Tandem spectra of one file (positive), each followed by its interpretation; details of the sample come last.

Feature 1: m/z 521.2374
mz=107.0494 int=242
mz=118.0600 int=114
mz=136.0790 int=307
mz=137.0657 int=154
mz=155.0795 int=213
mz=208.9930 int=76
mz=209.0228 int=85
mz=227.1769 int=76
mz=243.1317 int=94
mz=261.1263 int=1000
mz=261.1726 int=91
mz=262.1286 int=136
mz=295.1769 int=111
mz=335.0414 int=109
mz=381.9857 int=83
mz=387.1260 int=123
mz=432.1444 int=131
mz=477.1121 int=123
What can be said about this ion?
Ion formula C28H33N4O6+; adduct and structure open. A better scan would help confirm this. Confidence 0.97. Elutes at 1.4 min.
Peak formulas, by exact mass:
107.0494: C7H7O+
118.0600: C3H8N3O2+
227.1769: C12H23N2O2+
261.1263: C19H17O+
295.1769: C14H23N4O3+
432.1444: C25H22NO6+

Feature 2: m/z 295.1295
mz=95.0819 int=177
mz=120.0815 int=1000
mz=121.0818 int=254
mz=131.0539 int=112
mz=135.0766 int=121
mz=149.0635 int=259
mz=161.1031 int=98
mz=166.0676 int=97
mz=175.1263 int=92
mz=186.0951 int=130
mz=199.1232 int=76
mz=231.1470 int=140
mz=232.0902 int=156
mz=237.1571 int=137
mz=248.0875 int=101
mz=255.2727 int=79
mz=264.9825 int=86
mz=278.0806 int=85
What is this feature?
C14H19N2O5+; most likely C14H18N2O5 as [M+H]+. No structure assigned. Elutes at 1.5 min.

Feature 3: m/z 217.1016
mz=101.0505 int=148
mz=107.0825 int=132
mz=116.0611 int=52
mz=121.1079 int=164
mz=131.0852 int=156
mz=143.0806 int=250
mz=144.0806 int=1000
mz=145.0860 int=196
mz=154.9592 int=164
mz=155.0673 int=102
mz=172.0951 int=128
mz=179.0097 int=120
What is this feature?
No confident match or formula. Elutes at 1.6 min.

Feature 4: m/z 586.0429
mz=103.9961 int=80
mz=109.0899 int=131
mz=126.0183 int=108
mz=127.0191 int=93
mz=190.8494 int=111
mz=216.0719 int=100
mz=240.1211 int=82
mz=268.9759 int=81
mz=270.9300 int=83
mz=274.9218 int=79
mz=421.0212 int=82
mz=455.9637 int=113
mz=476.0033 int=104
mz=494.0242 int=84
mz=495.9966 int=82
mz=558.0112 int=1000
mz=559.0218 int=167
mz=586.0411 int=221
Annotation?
Mass differences fit C2H4 to 558.0112. Fragments with one fitting formula: 126.0183 C5H4NO3+. Elutes at 1.8 min.

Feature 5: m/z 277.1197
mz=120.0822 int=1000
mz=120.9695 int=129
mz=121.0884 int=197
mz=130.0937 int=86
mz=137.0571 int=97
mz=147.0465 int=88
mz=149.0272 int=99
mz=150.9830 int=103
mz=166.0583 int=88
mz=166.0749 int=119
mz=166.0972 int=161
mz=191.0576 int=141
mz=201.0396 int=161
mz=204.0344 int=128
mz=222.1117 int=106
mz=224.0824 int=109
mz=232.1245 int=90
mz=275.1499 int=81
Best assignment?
Ion formula probably C14H17N2O4+. A better scan would help confirm this. Elutes at 2.8 min.

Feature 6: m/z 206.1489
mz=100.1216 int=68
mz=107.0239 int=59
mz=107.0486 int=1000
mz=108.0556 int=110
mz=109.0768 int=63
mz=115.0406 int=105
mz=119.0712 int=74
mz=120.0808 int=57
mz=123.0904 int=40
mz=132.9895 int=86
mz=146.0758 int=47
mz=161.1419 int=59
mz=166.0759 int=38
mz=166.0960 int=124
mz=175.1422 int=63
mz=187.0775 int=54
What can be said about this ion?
Formula candidates: C8H20N3O3+, score 0.25. Elutes at 3.0 min.

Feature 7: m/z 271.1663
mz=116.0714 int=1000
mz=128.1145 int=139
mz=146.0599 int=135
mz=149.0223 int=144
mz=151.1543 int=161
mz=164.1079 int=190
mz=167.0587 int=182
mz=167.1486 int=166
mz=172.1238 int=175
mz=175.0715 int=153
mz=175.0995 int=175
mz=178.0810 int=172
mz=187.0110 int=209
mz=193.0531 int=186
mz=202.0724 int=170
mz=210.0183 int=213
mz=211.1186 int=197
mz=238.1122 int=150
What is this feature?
Fragments with one fitting formula: 164.1079 C10H14NO+, 116.0714 C5H10NO2+. Formula candidates: C13H23N2O4+, score 0.08. Elutes at 3.1 min.

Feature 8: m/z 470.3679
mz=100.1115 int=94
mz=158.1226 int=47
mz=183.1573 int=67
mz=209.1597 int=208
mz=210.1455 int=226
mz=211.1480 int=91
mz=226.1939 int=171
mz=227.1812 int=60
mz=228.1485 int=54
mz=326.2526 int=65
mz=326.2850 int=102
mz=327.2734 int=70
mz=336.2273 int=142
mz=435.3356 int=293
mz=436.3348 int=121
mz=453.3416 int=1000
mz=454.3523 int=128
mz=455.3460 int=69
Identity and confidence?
C24H48N5O4+; most likely C24H44N4O4 as [M+NH4]+. No structure assigned. Class: Lactams. Confidence 0.85. Elutes at 3.2 min.
Peak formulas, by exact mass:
100.1115: C6H14N+
209.1597: C7H21N4O3+
210.1455: C7H20N3O4+
227.1812: C17H23+
228.1485: C14H18N3+
326.2526: C16H32N5O2+
327.2734: C17H35N4O2+
435.3356: C24H43N4O3+
453.3416: C24H45N4O4+
Chance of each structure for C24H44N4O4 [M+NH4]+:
0.45 O=C1CCCCC(=O)NCCCCCCNC(=O)CCCCC(=O)NCCCCCCN1
0.05 O=C1CCCCCNC(=O)CCCCCNC(=O)CCCCCNC(=O)CCCCCN1
0.50 something else

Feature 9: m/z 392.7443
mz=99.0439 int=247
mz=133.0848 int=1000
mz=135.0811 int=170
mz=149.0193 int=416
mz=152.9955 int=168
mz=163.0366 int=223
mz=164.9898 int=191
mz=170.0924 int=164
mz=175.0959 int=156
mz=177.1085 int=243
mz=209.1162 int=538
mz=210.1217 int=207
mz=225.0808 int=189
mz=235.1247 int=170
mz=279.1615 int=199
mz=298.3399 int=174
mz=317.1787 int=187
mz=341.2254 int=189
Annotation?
Fragments with one fitting formula: 135.0811 C9H11O+. Elutes at 3.5 min.

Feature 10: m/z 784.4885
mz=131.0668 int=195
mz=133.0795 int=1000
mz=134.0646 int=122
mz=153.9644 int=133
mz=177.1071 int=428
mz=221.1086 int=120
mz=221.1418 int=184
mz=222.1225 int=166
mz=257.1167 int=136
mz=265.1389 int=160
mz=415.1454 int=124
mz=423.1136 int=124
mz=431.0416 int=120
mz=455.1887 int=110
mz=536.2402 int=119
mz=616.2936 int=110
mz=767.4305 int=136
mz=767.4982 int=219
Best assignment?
Ion formula probably C34H74NO18+. A better scan would help confirm this. Much of the strong signal is not assigned to this ion. Elutes at 3.5 min.

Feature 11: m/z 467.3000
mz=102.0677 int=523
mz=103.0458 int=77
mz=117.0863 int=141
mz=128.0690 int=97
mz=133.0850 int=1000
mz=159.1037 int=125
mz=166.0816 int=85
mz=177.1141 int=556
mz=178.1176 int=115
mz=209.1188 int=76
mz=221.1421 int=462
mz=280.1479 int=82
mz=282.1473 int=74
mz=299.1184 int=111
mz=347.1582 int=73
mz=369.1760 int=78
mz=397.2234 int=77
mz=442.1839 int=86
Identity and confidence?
Ion formula probably C26H43O7+. Confidence 0.55. Elutes at 3.6 min.
Peak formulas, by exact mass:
209.1188: C12H17O3+
397.2234: C21H33O7+

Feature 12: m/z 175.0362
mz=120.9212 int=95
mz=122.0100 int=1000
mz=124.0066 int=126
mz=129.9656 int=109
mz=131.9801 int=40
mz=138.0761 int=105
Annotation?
Formula candidates: C6H11N2S2+, score 0.37. Elutes at 3.7 min.

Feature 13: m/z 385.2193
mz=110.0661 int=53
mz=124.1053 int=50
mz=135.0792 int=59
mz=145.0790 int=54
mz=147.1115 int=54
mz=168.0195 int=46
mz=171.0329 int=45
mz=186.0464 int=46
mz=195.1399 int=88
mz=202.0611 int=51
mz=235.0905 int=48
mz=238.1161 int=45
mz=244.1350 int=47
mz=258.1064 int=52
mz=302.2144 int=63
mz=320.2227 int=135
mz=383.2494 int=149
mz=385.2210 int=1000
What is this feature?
Fragments with one fitting formula: 147.1115 C6H15N2O2+. Elutes at 3.7 min.

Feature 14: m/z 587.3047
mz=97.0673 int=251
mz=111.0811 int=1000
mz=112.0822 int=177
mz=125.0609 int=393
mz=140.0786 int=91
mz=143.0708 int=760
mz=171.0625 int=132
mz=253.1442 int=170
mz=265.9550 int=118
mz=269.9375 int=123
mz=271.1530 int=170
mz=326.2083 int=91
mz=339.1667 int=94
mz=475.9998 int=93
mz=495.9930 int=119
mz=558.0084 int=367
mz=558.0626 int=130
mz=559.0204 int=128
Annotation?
Fragments with one fitting formula: 125.0609 C7H9O2+, 111.0811 C7H11O+. Elutes at 3.7 min.

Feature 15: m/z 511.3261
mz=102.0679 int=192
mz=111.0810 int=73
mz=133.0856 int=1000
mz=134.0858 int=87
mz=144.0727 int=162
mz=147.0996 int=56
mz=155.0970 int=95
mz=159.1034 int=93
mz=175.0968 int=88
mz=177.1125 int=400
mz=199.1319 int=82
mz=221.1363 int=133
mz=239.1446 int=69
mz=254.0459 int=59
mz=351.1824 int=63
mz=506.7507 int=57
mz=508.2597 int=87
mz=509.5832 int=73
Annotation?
Ion formula probably C28H47O8+. Confidence 0.54. Elutes at 3.7 min.
Peak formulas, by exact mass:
111.0810: C7H11O+
175.0968: C8H15O4+
199.1319: C11H19O3+
239.1446: C17H19O+
351.1824: C19H27O6+

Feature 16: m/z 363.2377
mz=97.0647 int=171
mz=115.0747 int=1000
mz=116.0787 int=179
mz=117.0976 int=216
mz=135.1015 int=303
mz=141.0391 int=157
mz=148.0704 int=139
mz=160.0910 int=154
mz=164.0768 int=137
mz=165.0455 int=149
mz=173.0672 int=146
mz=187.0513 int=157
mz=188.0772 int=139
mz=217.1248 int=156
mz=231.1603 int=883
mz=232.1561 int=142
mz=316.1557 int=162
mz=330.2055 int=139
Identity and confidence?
Fragments with one fitting formula: 135.1015 C6H15O3+. Formula candidates: C18H35O7+, score 0.16. Elutes at 3.7 min.

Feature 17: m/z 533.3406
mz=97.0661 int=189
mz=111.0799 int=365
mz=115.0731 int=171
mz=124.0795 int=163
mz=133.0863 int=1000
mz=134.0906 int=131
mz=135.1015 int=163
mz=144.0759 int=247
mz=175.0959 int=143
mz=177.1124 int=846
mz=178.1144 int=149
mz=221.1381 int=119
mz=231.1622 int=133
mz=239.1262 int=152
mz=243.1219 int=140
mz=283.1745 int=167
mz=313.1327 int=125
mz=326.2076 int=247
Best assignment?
Fragments with one fitting formula: 144.0759 C5H10N3O2+, 135.1015 C6H15O3+, 97.0661 C6H9O+. Elutes at 3.8 min.

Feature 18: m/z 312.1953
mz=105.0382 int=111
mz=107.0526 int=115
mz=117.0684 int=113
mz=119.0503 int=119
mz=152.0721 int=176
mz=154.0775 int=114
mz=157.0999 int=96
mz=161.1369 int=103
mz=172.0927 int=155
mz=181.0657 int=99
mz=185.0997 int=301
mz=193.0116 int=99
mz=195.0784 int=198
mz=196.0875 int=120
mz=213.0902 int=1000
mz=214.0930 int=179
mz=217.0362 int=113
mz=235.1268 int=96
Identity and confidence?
Ion formula probably C20H26NO2+. Confidence 0.81. Elutes at 3.8 min.
Peak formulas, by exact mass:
117.0684: C9H9+
119.0503: C8H7O+
157.0999: C12H13+
181.0657: C13H9O+
213.0902: C14H13O2+

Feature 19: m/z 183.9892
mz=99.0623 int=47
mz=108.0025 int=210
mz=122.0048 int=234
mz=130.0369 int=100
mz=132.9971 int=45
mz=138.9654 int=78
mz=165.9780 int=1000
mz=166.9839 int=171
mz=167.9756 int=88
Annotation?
[M+H]+ of C7H5NOS2; best candidate, uncertain: 2-hydroxysulfanyl-1,3-benzothiazole, OSc1nc2ccccc2s1. Confidence 0.59. Elutes at 3.8 min.
Peak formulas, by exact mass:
122.0048: C6H4NS+
165.9780: C7H4NS2+
Chance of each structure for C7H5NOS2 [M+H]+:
0.59 2-hydroxysulfanyl-1,3-benzothiazole, OSc1nc2ccccc2s1
0.41 something else

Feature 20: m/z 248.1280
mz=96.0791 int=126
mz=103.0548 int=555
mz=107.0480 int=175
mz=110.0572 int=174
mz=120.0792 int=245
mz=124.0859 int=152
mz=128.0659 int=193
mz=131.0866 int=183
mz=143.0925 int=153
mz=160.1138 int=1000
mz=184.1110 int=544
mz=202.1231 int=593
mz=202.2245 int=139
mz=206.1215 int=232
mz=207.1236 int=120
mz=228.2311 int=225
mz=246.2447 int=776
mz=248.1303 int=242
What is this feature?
C14H18NO3+; most likely C14H17NO3 as [M+H]+. No structure assigned. Much of the strong signal is not assigned to this ion. Elutes at 4.1 min.

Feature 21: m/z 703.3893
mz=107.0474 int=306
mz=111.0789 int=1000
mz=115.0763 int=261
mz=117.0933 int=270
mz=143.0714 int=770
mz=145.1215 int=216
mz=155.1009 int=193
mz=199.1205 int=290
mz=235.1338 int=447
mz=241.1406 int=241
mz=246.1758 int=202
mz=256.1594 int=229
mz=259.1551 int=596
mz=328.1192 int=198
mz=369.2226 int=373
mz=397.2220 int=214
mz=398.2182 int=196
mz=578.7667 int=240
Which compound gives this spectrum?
Fragments with one fitting formula: 115.0763 C6H11O2+. Elutes at 4.1 min.

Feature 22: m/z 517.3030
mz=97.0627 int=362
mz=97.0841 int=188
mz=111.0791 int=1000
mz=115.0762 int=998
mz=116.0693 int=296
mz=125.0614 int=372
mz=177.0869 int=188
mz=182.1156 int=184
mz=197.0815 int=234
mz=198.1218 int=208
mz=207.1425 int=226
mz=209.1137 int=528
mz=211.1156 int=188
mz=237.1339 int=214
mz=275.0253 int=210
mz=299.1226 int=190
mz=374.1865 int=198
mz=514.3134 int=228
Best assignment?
Fragments with one fitting formula: 116.0693 C5H10NO2+, 115.0762 C6H11O2+. Elutes at 4.1 min.

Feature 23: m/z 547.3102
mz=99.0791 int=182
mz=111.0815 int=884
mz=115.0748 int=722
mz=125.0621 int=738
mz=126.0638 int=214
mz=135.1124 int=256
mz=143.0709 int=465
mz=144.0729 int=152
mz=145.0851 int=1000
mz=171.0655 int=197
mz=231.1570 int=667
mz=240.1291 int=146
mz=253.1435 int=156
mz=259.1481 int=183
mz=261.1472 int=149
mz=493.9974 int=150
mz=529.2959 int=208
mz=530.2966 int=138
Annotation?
Ion formula probably C27H47O11+. Confidence 0.54. Elutes at 4.2 min.
Peak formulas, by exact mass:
99.0791: C6H11O+
111.0815: C7H11O+
115.0748: C6H11O2+
143.0709: C7H11O3+
145.0851: C7H13O3+
171.0655: C8H11O4+
231.1570: C12H23O4+
253.1435: C14H21O4+
259.1481: C20H19+
261.1472: C16H21O3+
529.2959: C27H45O10+

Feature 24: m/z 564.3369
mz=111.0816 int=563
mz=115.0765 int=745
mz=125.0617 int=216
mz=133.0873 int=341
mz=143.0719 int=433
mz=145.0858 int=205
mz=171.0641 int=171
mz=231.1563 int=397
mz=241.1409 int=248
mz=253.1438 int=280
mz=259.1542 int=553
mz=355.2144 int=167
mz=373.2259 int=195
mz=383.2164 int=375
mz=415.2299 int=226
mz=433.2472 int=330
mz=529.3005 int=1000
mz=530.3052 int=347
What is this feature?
Mass differences fit H2O + NH3 to 529.3005. Fragments with one fitting formula: 115.0765 C6H11O2+, 111.0816 C7H11O+. Elutes at 4.2 min.

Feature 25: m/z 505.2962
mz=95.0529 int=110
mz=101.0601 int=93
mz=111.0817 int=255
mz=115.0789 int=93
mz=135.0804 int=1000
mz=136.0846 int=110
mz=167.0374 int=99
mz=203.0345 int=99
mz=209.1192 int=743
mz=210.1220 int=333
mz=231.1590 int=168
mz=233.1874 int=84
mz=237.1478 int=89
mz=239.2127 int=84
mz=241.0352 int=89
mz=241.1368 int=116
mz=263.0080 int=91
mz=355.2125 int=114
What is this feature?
Fragments with one fitting formula: 111.0817 C7H11O+. Elutes at 4.2 min.

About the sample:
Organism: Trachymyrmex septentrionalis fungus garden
MS platform: maXis
Study design: Fungus garden extracts from Trachymyrmex septentrionalis ant colonies were profiled by LC-MS/MS to test an ion identity networking workflow. The design is observational across colonies, with methanol blanks and a standard mix.
Latitude and longitude as deposited: 33.01 N, 81.90 W
Extract: dichloromethane-methanol 2:1
Method: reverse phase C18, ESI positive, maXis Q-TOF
Material: fungus garden
Project: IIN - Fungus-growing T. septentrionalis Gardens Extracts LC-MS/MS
